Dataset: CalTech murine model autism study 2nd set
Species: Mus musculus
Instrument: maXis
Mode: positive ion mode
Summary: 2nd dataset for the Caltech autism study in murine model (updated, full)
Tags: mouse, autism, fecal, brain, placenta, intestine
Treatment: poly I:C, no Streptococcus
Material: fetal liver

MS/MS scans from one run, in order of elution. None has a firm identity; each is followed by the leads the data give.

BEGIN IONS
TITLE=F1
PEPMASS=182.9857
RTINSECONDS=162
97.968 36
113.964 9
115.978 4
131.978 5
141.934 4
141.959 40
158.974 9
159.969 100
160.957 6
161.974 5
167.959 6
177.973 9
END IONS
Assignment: Likely inorganic or metal-containing ion.

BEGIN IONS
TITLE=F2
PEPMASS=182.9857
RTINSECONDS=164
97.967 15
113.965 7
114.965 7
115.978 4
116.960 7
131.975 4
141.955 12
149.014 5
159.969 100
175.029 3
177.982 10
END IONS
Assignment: Likely inorganic or metal-containing ion.

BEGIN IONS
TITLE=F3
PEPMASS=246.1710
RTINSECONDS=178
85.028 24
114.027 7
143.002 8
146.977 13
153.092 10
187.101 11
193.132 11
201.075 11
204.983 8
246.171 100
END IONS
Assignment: Ion formula probably C12H24NO4+.

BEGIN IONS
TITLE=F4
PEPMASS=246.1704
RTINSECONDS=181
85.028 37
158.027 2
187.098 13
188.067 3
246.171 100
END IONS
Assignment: Composition C12H24NO4+; not identified further. This scan alone may not settle the call.
Fragment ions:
- 246.171 = precursor
- 85.028 = C4H5O2+ loss of C8H19NO2

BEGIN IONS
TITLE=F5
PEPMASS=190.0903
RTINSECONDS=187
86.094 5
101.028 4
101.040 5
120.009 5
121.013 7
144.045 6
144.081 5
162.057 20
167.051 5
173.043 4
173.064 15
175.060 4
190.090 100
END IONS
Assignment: Composition C8H16NO2S+; not identified further. This scan alone may not settle the call.

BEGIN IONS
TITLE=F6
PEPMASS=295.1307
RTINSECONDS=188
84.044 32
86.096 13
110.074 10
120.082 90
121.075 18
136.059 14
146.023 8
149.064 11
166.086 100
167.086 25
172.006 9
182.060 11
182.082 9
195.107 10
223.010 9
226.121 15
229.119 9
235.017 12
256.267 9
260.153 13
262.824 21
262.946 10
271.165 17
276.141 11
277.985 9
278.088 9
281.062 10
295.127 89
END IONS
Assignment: Tentatively Glutamylphenylalanine, NC(CCC(=O)NC(Cc1ccccc1)C(=O)O)C(=O)O (C14H18N2O5, [M+H]+).

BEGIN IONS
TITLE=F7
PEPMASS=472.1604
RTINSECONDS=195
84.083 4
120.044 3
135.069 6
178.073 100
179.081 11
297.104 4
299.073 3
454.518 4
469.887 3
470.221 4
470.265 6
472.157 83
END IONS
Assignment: Ion formula probably C20H22N7O7+. This scan alone may not settle the call.
Possible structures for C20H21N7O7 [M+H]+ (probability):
- 10-Formyldihydrofolate, Nc1nc2c(c(=O)[nH]1)N=C(CN(C=O)c1ccc(C(=O)NC(CCC(=O)O)C(=O)O)cc1)CN2: 0.29
- other: 0.71
Fragment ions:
- 472.157 = precursor
- 179.081 = C9H11N2O2+
- 178.073 = C7H8N5O+

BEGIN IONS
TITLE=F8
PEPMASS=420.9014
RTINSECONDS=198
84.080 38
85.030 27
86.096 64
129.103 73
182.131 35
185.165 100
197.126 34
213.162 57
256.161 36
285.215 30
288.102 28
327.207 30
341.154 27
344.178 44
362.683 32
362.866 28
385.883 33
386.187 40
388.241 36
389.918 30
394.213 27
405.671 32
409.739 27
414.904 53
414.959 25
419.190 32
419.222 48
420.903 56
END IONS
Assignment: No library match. No confident formula. Low-mass fragments fit 129.103 C6H13N2O+, 86.096 C5H12N+, 84.080 C5H10N+.

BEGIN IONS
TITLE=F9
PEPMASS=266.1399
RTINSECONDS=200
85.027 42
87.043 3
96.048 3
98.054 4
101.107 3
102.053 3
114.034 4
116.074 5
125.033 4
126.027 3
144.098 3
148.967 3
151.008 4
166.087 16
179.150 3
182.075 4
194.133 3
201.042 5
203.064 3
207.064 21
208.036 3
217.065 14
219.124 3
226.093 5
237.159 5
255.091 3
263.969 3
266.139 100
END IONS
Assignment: Ion formula probably C14H20NO4+.

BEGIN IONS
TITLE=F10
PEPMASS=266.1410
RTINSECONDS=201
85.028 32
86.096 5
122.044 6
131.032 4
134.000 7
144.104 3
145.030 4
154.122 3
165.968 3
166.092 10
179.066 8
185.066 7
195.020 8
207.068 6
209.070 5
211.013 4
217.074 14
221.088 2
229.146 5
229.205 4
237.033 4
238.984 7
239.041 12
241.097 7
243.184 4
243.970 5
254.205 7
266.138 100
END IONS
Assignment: Ion formula probably C14H20NO4+. This scan alone may not settle the call.

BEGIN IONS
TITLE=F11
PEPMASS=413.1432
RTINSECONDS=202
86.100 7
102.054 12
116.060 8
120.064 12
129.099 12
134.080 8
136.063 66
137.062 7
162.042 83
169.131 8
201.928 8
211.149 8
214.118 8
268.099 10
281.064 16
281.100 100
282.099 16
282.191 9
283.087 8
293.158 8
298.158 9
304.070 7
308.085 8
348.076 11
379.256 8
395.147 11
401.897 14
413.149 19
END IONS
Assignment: Likely N6-Threonylcarbamoyladenosine, CC(O)C(NC(=O)Nc1ncnc2c1ncn2C1OC(CO)C(O)C1O)C(=O)O or a close isomer (C15H20N6O8, [M+H]+). Likely class: Purine nucleosides.
Possible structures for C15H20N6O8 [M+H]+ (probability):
- N6-Threonylcarbamoyladenosine, CC(O)C(NC(=O)Nc1ncnc2c1ncn2C1OC(CO)C(O)C1O)C(=O)O: 0.45
- CC(O)C(NC(=O)Nc1ncnc2c1ncn2C1(CO)OCC(O)C1O)C(=O)O: 0.09
- CC(O)C(NC(=O)Nc1ncnc2c1ncn2C1(O)COC(CO)C1O)C(=O)O: 0.06
- other: 0.40
Fragment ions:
- 308.085 = C8H14N5O8+ loss of C7H7N
- 283.087 = C7H15N4O8+ loss of C8H6N2
- 281.100 = C10H13N6O4+ loss of C5H8O4
- 214.118 = C9H16N3O3+ loss of C6H5N3O5
- 162.042 = C6H4N5O+
- 136.063 = C7H8N2O+•
- 134.080 = C5H12NO3+

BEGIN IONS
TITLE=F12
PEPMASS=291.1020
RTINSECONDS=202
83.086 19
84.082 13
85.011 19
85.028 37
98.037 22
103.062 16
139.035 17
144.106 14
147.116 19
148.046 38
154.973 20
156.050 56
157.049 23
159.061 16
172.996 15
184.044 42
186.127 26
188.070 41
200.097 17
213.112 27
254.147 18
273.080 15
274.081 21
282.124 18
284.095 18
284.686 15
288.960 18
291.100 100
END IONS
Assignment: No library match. No confident formula. Losses from the precursor: C5H8O4 to 159.061. Low-mass fragments fit 85.028 C4H5O2+, 83.086 C6H11+.

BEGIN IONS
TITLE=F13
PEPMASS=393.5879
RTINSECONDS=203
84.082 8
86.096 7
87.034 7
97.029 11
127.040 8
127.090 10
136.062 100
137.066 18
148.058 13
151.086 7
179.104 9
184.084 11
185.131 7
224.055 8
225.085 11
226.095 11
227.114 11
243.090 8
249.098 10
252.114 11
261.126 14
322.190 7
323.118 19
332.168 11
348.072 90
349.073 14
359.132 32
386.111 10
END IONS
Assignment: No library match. No confident formula. Low-mass fragments fit 97.029 C5H5O2+, 86.096 C5H12N+, 84.082 C5H10N+.

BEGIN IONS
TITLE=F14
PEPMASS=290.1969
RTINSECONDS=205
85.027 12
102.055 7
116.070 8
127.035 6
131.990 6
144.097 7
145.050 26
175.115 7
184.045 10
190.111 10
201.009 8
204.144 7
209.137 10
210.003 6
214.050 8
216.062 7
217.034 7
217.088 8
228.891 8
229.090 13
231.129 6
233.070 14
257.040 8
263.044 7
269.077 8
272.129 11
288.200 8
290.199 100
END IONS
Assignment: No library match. No confident formula. Low-mass fragments fit 116.070 C5H10NO2+, 102.055 C4H8NO2+.

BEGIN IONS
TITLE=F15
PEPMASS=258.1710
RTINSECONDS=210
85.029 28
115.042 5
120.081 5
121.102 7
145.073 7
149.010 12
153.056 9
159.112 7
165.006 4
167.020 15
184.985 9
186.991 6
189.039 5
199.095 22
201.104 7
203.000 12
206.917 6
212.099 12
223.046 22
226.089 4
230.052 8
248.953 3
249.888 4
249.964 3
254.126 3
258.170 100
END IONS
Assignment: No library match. No confident formula. Low-mass fragments fit 85.029 C4H5O2+.

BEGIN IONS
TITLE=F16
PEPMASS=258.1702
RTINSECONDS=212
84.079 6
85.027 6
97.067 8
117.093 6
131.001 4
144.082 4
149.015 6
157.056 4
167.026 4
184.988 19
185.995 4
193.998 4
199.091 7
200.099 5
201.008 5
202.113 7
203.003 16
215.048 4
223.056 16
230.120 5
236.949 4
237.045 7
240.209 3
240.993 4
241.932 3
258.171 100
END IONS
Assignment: Ion formula probably C13H24NO4+. This spectrum alone may not be enough to confirm it.

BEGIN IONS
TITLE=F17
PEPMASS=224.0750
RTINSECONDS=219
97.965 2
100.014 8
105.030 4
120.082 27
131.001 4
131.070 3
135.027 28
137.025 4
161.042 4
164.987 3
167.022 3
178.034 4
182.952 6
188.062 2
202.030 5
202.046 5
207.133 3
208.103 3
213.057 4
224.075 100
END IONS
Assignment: Composition C11H14NO2S+; not identified further. This scan alone may not settle the call.

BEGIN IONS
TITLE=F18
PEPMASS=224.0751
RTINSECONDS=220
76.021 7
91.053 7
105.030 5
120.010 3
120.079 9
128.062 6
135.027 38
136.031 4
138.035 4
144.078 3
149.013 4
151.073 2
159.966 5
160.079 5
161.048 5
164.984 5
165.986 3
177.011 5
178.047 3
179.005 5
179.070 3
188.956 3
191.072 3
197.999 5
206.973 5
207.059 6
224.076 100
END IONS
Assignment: Composition C11H14NO2S+; not identified further. This scan alone may not settle the call.

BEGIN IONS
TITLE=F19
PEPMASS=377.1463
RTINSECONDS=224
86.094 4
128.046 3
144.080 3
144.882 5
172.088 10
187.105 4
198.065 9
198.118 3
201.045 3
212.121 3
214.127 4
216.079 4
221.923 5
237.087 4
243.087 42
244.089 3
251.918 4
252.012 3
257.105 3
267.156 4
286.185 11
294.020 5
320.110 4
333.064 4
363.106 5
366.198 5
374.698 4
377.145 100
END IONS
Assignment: Tentatively Riboflavin, Cc1cc2nc3c(=O)[nH]c(=O)nc-3n(CC(O)C(O)C(O)CO)c2cc1C (C17H20N4O6, [M+H]+). Likely class: Pteridines and derivatives.
Possible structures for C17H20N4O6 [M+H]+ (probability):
- Riboflavin, Cc1cc2nc3c(=O)[nH]c(=O)nc-3n(CC(O)C(O)C(O)CO)c2cc1C: 0.56
- Cc1ccc2c(nc3c(=O)[nH]c(=O)nc-3n2CC(O)C(O)C(O)CO)c1C: 0.09
- Cc1cc2nc3[nH]c(=O)n(CC(O)C(O)C(O)CO)c(=O)c3nc2cc1C: 0.06
- other: 0.29
Fragment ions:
- 377.145 = precursor
- 237.087 = C11H13N2O4+ loss of C6H8N2O2
- 198.065 = C11H8N3O+ loss of C6H13NO5
- 172.088 = C12H12O+•
- 144.080 = C10H10N+
- 128.046 = C4H6N3O2+
